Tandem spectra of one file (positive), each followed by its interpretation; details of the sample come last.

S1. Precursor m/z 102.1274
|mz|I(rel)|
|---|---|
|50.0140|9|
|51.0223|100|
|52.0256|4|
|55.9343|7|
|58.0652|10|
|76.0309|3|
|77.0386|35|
Likely formula C6H15N ([M+H]+, ion C6H16N+). Observed at 0.6 min.

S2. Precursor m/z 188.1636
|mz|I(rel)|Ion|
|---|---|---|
|55.0537|100|C4H7+ loss of C6H15NO2|
|56.0583|9||
|58.0656|25|C3H8N+ loss of C7H14O2|
|59.0511|13||
|59.0652|4||
|59.9278|3||
|60.0799|15|C3H10N+ loss of C7H12O2|
|69.9502|4||
|79.0204|6||
|83.0497|9|C5H7O+ loss of C5H15NO|
|85.0267|13||
|91.0580|6||
|101.0572|5||
|130.0697|11||
Likely formula C10H21NO2 ([M+H]+, ion C10H22NO2+). This scan alone may not settle the call. Confidence 0.87. Observed at 0.6 min.

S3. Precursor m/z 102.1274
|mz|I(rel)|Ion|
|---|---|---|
|51.0238|77||
|51.1707|4||
|58.0662|100|C3H8N+ loss of C3H8|
|77.0394|12||
Likely formula C6H15N ([M+H]+, ion C6H16N+). Class: Organonitrogen compounds. Confidence 0.92. Observed at 0.7 min.
Possible structures (probability): Triethylamine, CCN(CC)CC as [M+H]+, p=40%; trimethyl(propyl)azanium, CCC[N+](C)(C)C as [M]+, p=22%; N,N-dimethylbutylamine, CCCCN(C)C as [M+H]+, p=5%; diethyl(dimethyl)azanium, CC[N+](C)(C)CC as [M]+, p=4%; something else, p=29%

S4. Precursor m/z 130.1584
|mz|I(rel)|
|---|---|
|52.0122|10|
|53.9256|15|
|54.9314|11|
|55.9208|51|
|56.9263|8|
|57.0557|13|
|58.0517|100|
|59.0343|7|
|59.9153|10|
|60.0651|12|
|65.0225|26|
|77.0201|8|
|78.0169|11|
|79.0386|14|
Best ion formula, uncertain: C8H20N+. This scan alone may not settle the call. Much of the strong signal is not assigned to this ion. Observed at 0.9 min.

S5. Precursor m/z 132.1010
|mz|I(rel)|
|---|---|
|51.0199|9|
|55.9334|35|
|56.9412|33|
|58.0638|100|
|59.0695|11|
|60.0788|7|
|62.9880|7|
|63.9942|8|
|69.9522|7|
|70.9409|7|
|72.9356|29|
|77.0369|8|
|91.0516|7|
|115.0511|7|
Likely formula C6H13NO2 ([M+H]+, ion C6H14NO2+). Much of the strong signal is not assigned to this ion. Observed at 1.0 min.

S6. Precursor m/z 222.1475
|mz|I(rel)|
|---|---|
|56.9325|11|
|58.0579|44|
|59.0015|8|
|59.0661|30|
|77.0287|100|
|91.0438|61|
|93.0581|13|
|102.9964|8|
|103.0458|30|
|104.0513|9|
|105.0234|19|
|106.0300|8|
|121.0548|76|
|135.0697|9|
Best ion formula, uncertain: C13H20NO2+. Much of the strong signal is not assigned to this ion. Observed at 1.1 min.

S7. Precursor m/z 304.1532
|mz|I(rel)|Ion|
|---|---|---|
|80.0503|65|C5H6N+|
|91.0540|89|C7H7+|
|105.0700|100|C8H9+ loss of C9H13NO4|
|117.0694|67|C9H9+ loss of C8H13NO4|
|131.0848|94|C10H11+ loss of C7H11NO4|
|132.0798|54|C9H10N+ loss of C8H12O4|
|142.0761|54||
|145.0652|54|C10H9O+ loss of C7H13NO3|
|145.1014|67|C11H13+ loss of C6H9NO4|
|146.9859|53||
|148.0751|77|C9H10NO+ loss of C8H12O3|
|167.0815|56||
|187.1123|68|C13H15O+ loss of C4H7NO3|
|188.1109|50||
Likely formula C17H21NO4 ([M+H]+, ion C17H22NO4+). Confidence 0.79. Observed at 1.3 min.

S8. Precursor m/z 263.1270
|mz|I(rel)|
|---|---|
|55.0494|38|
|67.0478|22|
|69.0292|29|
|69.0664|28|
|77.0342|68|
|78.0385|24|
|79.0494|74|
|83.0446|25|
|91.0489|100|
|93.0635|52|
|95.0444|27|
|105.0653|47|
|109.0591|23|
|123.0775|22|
Best ion formula, uncertain: C15H19O4+. This scan alone may not settle the call. Much of the strong signal is not assigned to this ion. Observed at 1.6 min.

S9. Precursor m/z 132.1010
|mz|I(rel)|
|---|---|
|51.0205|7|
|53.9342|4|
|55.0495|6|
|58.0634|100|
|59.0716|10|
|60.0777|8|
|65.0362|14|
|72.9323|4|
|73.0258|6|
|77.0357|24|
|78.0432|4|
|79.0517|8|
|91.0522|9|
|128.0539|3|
The ion is C6H14NO2+. This scan alone may not settle the call. Much of the strong signal is not assigned to this ion. Observed at 1.7 min.

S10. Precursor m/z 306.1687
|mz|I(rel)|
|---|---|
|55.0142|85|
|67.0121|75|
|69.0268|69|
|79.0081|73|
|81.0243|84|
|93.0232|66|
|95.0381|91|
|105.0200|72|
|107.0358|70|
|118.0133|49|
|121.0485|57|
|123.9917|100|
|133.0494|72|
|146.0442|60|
Best ion formula, uncertain: C17H24NO4+. Much of the strong signal is not assigned to this ion. Observed at 1.9 min.

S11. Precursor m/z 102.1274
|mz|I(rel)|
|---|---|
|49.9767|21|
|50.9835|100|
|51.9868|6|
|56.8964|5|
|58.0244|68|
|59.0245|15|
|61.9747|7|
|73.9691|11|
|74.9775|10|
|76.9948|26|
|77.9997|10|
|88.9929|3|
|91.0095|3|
Best ion formula, uncertain: C6H16N+. Much of the strong signal is not assigned to this ion. Observed at 1.9 min.

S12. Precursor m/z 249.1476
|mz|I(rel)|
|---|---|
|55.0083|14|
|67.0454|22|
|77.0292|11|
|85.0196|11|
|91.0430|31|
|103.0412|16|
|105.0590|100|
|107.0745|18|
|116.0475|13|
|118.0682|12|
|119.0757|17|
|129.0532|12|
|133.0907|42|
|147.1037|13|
The ion is C15H21O3+. This scan alone may not settle the call. Much of the strong signal is not assigned to this ion. Observed at 2.1 min.

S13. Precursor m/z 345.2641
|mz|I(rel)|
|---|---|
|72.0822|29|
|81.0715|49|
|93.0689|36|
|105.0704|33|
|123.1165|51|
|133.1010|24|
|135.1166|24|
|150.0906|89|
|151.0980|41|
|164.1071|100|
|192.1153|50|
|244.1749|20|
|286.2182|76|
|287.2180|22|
By mass alone: 135.1166 C10H15+, 133.1010 C10H13+, 105.0704 C8H9+. Observed at 2.1 min.

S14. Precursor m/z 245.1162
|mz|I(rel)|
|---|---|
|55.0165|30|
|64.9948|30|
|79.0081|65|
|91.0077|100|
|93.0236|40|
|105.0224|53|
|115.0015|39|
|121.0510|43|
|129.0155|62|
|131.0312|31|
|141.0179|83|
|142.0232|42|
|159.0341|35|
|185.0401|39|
The ion is C15H17O3+. This scan alone may not settle the call. Much of the strong signal is not assigned to this ion. Observed at 2.2 min.

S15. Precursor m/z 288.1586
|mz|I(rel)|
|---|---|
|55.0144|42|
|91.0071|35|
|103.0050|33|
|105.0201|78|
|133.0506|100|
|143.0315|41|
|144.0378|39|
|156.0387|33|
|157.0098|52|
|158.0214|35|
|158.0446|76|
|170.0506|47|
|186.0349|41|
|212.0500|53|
Best ion formula, uncertain: C17H22NO3+. This scan alone may not settle the call. Much of the strong signal is not assigned to this ion. Observed at 2.2 min.

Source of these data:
Organism listed for the study: Marine sponges, algae and tunicates
Study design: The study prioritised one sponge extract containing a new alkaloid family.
Preparation in this study: Ethanol extracts partitioned with n-BuOH, analysed by UPLC-QTOF-MS/MS (Agilent 6545); pure compounds run as authentic standards.
Method: UPLC-QTOF MS/MS, Agilent 6545
Material: marine sponge n-BuOH extract
Extract: n-BuOH partition of EtOH extract
Data set: Marine Specimens Lab
